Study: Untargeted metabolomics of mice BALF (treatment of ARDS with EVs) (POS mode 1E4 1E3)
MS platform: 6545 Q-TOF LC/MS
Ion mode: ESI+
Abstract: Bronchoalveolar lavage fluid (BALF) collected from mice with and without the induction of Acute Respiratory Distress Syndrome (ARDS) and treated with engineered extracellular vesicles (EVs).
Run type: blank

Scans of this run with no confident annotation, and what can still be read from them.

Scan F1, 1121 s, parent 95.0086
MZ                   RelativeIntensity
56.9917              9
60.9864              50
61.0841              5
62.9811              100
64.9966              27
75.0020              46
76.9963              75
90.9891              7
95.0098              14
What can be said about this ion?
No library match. No formula scored well. Precursor loses HF to 75.0020, CH4O to 62.9811.

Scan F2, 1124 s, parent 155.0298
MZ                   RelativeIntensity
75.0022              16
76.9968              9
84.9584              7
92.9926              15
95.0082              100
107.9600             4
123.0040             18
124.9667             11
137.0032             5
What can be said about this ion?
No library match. No formula scored well. Precursor loses CH4O to 123.0040, C2H4O2 to 95.0082.

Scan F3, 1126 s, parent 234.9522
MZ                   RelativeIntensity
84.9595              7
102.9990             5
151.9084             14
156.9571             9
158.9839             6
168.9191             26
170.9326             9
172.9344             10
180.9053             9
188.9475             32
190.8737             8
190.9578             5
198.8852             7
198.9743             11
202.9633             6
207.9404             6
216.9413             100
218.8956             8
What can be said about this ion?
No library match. No formula scored well. Precursor loses H2O to 216.9413, HCl to 198.9743, CH2O2 to 188.9475.

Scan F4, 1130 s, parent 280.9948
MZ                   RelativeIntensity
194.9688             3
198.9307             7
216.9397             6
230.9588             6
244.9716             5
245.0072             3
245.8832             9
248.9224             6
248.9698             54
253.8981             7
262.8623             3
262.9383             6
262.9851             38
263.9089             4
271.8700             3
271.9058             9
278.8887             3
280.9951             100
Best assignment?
Likely inorganic or metal-containing ion. A better scan would help confirm this. Estimated probability 0.75.

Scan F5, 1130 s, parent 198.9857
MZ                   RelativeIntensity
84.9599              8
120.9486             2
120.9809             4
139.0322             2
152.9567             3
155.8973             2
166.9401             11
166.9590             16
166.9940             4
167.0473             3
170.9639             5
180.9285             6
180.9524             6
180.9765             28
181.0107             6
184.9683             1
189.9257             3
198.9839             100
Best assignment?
Likely inorganic or metal-containing ion. A better scan would help confirm this. Estimated probability 0.78.

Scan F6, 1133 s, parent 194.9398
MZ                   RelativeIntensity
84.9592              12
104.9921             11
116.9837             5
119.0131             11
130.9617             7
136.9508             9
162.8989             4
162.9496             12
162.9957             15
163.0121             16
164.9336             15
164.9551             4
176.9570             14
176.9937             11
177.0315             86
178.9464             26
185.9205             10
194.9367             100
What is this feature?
Likely inorganic or metal-containing ion. A better scan would help confirm this. Estimated probability 0.78.

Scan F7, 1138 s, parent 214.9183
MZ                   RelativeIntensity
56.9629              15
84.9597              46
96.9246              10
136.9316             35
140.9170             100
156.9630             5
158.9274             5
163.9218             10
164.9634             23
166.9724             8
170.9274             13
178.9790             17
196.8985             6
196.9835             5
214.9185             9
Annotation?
Likely inorganic or metal-containing ion. Estimated probability 0.80.

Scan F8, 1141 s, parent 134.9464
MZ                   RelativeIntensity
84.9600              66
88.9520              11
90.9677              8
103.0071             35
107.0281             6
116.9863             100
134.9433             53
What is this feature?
Likely inorganic or metal-containing ion. Estimated probability 0.80.

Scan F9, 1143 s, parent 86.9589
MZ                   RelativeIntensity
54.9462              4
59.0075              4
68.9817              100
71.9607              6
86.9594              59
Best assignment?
Likely inorganic or metal-containing ion. Estimated probability 0.80.

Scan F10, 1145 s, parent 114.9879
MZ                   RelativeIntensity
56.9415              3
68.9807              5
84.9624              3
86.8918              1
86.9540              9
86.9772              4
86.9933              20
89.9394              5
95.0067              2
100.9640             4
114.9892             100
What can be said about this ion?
Likely inorganic or metal-containing ion. Estimated probability 0.80.

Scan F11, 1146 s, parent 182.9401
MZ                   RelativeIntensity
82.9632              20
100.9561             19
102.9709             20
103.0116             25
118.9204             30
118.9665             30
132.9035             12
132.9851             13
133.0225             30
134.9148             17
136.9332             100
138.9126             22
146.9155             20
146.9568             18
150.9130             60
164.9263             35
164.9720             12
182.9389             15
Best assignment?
Likely inorganic or metal-containing ion. A better scan would help confirm this. Estimated probability 0.74.

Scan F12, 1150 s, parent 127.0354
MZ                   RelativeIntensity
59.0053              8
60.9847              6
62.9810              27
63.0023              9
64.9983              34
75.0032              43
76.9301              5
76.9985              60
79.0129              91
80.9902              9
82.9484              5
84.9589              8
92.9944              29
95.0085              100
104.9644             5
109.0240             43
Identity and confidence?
Probably not a sample metabolite as such: magnesium adduct ion, MgC3H7N2O2+. Estimated probability 0.71.

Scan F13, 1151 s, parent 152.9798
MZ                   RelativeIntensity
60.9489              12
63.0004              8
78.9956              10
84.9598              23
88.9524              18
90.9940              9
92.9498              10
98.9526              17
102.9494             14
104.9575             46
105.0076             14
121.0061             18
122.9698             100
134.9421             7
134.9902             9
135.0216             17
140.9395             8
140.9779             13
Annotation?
Likely inorganic or metal-containing ion. A better scan would help confirm this. Estimated probability 0.78.

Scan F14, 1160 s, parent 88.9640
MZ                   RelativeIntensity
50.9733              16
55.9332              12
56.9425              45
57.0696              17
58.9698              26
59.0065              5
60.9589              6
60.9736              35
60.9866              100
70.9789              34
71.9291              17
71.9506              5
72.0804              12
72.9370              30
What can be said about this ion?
Likely inorganic or metal-containing ion. Estimated probability 0.80.

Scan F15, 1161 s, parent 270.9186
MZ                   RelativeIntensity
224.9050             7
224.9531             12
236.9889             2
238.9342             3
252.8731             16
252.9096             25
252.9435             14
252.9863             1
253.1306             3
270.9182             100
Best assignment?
Likely inorganic or metal-containing ion. Estimated probability 0.80.

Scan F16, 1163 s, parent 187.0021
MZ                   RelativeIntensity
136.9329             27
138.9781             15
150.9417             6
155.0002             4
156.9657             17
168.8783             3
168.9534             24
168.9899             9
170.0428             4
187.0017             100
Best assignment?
Likely inorganic or metal-containing ion. Estimated probability 0.80.

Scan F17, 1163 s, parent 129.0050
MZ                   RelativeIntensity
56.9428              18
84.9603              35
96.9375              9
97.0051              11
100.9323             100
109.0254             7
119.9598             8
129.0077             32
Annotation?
Likely inorganic or metal-containing ion. Estimated probability 0.80.

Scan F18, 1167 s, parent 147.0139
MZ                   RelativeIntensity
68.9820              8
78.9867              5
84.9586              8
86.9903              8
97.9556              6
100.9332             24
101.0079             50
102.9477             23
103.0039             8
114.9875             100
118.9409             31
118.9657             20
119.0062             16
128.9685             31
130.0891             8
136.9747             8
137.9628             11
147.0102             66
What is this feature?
Likely inorganic or metal-containing ion. Estimated probability 0.80.

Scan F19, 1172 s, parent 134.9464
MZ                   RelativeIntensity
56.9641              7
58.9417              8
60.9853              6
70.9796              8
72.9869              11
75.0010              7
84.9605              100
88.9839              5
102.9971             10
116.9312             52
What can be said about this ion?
Likely inorganic or metal-containing ion. Estimated probability 0.80.

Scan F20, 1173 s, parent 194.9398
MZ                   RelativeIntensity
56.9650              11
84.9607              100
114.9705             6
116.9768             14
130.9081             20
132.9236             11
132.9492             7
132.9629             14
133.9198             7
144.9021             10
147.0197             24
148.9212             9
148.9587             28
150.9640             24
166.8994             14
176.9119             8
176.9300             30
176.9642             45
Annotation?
Likely inorganic or metal-containing ion. A better scan would help confirm this. Estimated probability 0.78.

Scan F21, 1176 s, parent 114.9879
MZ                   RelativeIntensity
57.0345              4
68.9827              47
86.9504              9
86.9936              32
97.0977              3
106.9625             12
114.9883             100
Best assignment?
Likely inorganic or metal-containing ion. A better scan would help confirm this. Estimated probability 0.74.

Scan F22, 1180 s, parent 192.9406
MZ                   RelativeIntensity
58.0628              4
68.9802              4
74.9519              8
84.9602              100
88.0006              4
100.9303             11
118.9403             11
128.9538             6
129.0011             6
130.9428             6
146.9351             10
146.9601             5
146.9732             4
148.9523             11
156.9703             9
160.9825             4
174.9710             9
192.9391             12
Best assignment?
Likely inorganic or metal-containing ion. A better scan would help confirm this. Estimated probability 0.78.

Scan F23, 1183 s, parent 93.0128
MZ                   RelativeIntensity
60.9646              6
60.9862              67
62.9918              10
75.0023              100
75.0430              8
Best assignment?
Likely formula CH4N2OS ([M+H]+, ion CH5N2OS+). Estimated probability 0.84.
Possible structures for CH4N2OS [M+H]+ (probability): 0.11 hydroxythiourea, NC(=S)NO | 0.07 diazenyl-methyl-oxidosulfanium, C[S+]([O-])N=N | 0.04 hydroxy (1E)-N-aminomethanimidothioate, NN=CSO | 0.03 hydroxy carbamimidothioate, N=C(N)SO | 0.03 methoxysulfanyldiazene, COSN=N | 0.72 not listed

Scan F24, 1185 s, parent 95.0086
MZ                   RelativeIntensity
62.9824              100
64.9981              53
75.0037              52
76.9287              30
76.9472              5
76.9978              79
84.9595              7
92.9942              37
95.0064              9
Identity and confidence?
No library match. No formula scored well. Precursor loses H2O to 76.9978, CH2O to 64.9981, CH4O to 62.9824.

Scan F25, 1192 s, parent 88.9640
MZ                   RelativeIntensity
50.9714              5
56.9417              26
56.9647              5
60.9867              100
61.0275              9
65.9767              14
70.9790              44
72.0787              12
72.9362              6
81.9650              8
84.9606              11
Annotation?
Likely inorganic or metal-containing ion. Estimated probability 0.80.
